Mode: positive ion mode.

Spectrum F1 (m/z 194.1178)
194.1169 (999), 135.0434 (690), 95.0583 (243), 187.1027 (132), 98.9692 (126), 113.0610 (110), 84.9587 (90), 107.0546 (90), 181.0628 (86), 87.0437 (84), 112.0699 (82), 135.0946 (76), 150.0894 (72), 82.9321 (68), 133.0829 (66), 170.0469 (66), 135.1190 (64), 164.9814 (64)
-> Tentative composition C11H16NO2+. Eluted at 2.5 min.

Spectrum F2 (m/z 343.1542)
163.0745 (999, C10H11O2+), 105.0331 (634, C7H5O+), 157.0820 (183), 164.0797 (100), 157.0195 (83), 158.0827 (68), 175.1119 (68, C12H15O+), 84.0787 (67), 145.0780 (67), 148.1102 (62), 197.0463 (59), 137.0619 (58), 246.0312 (58), 188.9618 (57), 95.0598 (55), 234.1450 (55), 249.1263 (55, C18H17O+), 197.0286 (52)
-> [M+H]+ of C20H22O5; probably Di(propylene glycol) dibenzoate, CC(COCC(C)OC(=O)c1ccccc1)OC(=O)c1ccccc1 or a near isomer. Confidence 0.72. Eluted at 2.5 min.
Structure candidates for C20H22O5 [M+H]+, most likely first: Di(propylene glycol) dibenzoate, CC(COCC(C)OC(=O)c1ccccc1)OC(=O)c1ccccc1 41% | 2-(2-benzoyloxypropoxy)propyl benzoate, CC(COC(=O)c1ccccc1)OCC(C)OC(=O)c1ccccc1 21% | 3-(3-benzoyloxypropoxy)propyl benzoate, O=C(OCCCOCCCOC(=O)c1ccccc1)c1ccccc1 11% | other 27%

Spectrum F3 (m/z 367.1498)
349.1427 (999), 229.0966 (853, C13H13N2O2+), 146.0607 (697), 188.0703 (594, C11H10NO2+), 365.1393 (556), 144.0809 (376, C10H10N+), 332.1118 (369, C17H18NO6+), 130.0649 (367, C9H8N+), 276.1208 (306, C15H18NO4+), 118.0645 (283, C8H8N+), 156.0790 (277), 350.1425 (229), 170.0569 (224, C8H10O4+•), 331.1288 (215, C17H19N2O5+), 258.1131 (213, C15H16NO3+), 184.0757 (189, C12H10NO+), 168.0829 (188), 132.0813 (146, C9H10N+)
-> Tentatively 1-beta-D-Glucopyranosyl-L-tryptophan, NC(Cc1cn(C2OC(CO)C(O)C(O)C2O)c2ccccc12)C(=O)O (C17H22N2O7, [M+H]+). Confidence 0.67. Eluted at 2.6 min.
Structure candidates for C17H22N2O7 [M+H]+, most likely first: 1-beta-D-Glucopyranosyl-L-tryptophan, NC(Cc1cn(C2OC(CO)C(O)C(O)C2O)c2ccccc12)C(=O)O 67% | Tryptophan 2-C-mannoside, NC(Cc1c(C2OC(CO)C(O)C(O)C2O)[nH]c2ccccc12)C(=O)O 9% | other 24%

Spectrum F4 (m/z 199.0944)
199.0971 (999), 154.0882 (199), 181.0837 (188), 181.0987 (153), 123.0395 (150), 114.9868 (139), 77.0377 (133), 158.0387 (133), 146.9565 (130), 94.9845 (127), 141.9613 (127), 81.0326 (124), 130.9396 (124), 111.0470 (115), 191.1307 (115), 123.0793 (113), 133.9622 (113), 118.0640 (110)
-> Mass differences fit H2O to 181.0837. Small ions: 77.0377 C6H5+. Eluted at 2.6 min.

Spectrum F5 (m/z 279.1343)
136.0756 (999, C8H10NO+), 116.0701 (803, C5H10NO2+), 91.0529 (283), 279.1353 (234, precursor), 114.0540 (156, C5H8NO2+), 137.0809 (130), 234.1148 (113), 109.0656 (102, C7H9O+), 119.0471 (102), 122.0722 (100), 263.1002 (85, C13H15N2O4+), 216.1491 (81), 94.0424 (74), 214.9591 (68), 153.1102 (65), 250.1602 (65), 129.1009 (62, C6H13N2O+), 137.1494 (62)
-> [M+H]+ of C14H18N2O4; probably tyrosyl-proline, NC(Cc1ccc(O)cc1)C(=O)N1CCCC1C(=O)O or a near isomer. Confidence 0.75. Eluted at 2.6 min.
Structure candidates for C14H18N2O4 [M+H]+, most likely first: tyrosyl-proline, NC(Cc1ccc(O)cc1)C(=O)N1CCCC1C(=O)O 75% | NC(Cc1cccc(O)c1)C(=O)N1CCCC1C(=O)O (in silico) 4% | other 21%

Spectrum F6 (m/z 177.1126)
141.0906 (999, C8H13O2+), 97.0637 (736, C6H9O+), 119.0508 (345), 95.0880 (333), 142.0865 (173), 81.0687 (141, C6H9+), 123.9099 (125), 91.0542 (106, C7H7+), 136.0749 (106), 141.9917 (104), 177.1095 (104), 146.0571 (102), 91.0709 (97), 84.0810 (92), 101.0168 (92), 127.0244 (90), 159.0913 (88), 129.9933 (86)
-> Likely formula C8H16O4 ([M+H]+, ion C8H17O4+). Confidence 0.84. Eluted at 2.6 min.
Structure candidates for C8H16O4 [M+H]+, most likely first: 2,3,5,6-tetramethyl-1,4-dioxane-2,5-diol, CC1OC(C)(O)C(C)OC1(C)O 6% | 2,3-Dihydropyrenophorolic acid, CC(O)CCC(O)CCC(=O)O 6% | 1,4-dimethylcyclohexane-1,2,4,5-tetrol, CC1(O)CC(O)C(C)(O)CC1O 5% | other 83%

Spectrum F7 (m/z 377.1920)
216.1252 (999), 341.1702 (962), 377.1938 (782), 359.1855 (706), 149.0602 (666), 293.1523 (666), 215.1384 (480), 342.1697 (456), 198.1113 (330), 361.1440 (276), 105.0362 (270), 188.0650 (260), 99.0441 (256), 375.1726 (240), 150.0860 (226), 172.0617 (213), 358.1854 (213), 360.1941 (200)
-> Mass differences fit 2 H2O to 341.1702, C6H10O5 to 215.1384. Small ions: 99.0441 C5H7O2+. Eluted at 2.6 min.

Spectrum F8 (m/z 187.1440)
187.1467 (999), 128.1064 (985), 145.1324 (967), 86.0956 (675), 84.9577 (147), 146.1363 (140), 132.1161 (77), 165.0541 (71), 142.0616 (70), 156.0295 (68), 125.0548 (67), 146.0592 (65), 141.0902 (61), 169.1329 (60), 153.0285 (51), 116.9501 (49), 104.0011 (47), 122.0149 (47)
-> Mass differences fit C2H2O to 145.1324. Ranked ion formulas (unconfirmed): C9H19N2O2+ 0.85. If right, neutral C9H18N2O2, [M+H]+. Under C9H19N2O2+: peaks explained: 169.1329 C9H17N2O+, 145.1324 C7H17N2O+, 141.0902 C8H13O2+, 128.1064 C7H14NO+, 86.0956 C5H12N+. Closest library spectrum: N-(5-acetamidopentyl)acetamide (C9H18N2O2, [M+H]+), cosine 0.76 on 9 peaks; too weak to name it. Eluted at 2.6 min.

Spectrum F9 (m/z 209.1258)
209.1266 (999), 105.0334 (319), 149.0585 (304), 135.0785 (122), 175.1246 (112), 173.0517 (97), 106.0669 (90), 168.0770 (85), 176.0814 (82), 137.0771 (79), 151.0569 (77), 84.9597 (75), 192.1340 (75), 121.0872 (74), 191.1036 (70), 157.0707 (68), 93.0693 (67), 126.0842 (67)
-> Tentative composition C9H18N2NaO2+. This ion alone may not settle the call. Eluted at 2.6 min.

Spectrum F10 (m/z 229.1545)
116.0699 (999, C5H10NO2+), 86.0960 (368, C5H12N+), 229.1539 (340, precursor), 105.0320 (99), 117.0738 (65)
-> Likely formula C11H20N2O3 ([M+H]+, ion C11H21N2O3+). Class: Carboxylic acids and derivatives. This scan alone may not settle the call. Confidence 0.85. Eluted at 2.6 min.
Structure candidates for C11H20N2O3 [M+H]+, most likely first: H-Ile-Pro-OH, CCC(C)C(N)C(=O)N1CCCC1C(=O)O 17% | Leucylproline, CC(C)CC(N)C(=O)N1CCCC1C(=O)O 7% | other 76%

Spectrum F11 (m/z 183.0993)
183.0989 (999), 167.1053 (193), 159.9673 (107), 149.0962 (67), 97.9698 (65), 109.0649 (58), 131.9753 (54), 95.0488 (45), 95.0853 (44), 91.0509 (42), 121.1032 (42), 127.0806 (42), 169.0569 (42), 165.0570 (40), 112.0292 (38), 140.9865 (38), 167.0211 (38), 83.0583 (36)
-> Tentative composition C6H11N6O+. The call may need more than this one scan. Eluted at 2.6 min.

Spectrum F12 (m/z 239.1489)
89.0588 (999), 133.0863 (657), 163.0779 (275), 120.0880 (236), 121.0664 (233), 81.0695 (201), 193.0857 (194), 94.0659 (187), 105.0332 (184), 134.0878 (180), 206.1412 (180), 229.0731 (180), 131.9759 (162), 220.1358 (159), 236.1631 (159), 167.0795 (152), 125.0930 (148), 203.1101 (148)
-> Tentative composition C10H23O6+. Much of the strong signal is not assigned to this ion. Eluted at 2.7 min.

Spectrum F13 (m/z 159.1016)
141.0901 (999, C8H13O2+), 97.0644 (946, C6H9O+), 81.0684 (208), 123.0807 (142, C8H11O+), 99.0791 (136), 142.0938 (101), 141.0476 (56), 128.9509 (50)
-> Likely formula C8H14O3 ([M+H]+, ion C8H15O3+). This scan alone may not settle the call. Confidence 0.89. Eluted at 2.7 min.

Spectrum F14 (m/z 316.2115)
316.2122 (999, precursor), 149.0598 (722, C9H9O2+), 216.1237 (319, C10H18NO4+), 176.0934 (134), 105.0327 (85, C7H5O+), 150.0616 (75), 159.0653 (75, C7H11O4+), 279.1702 (67), 297.1811 (63), 115.0379 (57, C5H7O3+), 99.0433 (56, C5H7O2+), 84.0797 (54, C5H10N+), 217.1272 (51), 219.1501 (35), 102.0917 (31, C5H12NO+), 237.1584 (29)
-> Tentatively COC(=O)CCC(=O)OCCN1C(C)(C)CC(O)CC1(C)C or a related isomer (C16H29NO5, [M+H]+). Confidence 0.52. Eluted at 2.7 min.
Structure candidates for C16H29NO5 [M+H]+, most likely first: COC(=O)CCC(=O)OCCN1C(C)(C)CC(O)CC1(C)C 41% | C=C(CC(=O)OC)OOCCN1C(C)(C)CC(O)CC1(C)C 7% | COC(=O)CCC(=O)OCCN1C(C)(C)CCC(O)C1(C)C 5% | other 47%

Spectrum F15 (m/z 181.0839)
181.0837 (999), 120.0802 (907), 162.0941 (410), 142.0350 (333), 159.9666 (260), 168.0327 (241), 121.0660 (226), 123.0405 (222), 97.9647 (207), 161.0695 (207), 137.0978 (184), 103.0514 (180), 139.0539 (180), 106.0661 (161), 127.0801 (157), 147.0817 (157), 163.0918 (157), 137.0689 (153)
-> Small ions: 120.0802 C8H10N+. Often a marker: 120.0802 (phenylalanine immonium); isomers are possible. Eluted at 2.7 min.

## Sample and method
Source: Homo sapiens
Mass spectrometer: maXis
Treatment: antibiotic use within <1 month
Extract: 90% EtOH
Material: stool
Clinical group: vaginal birth
Title: CMI - UVA Fecal Metabolomics Longitudinal Dataset
Tags: CMI, GNPS, Fecal, Metabolomics
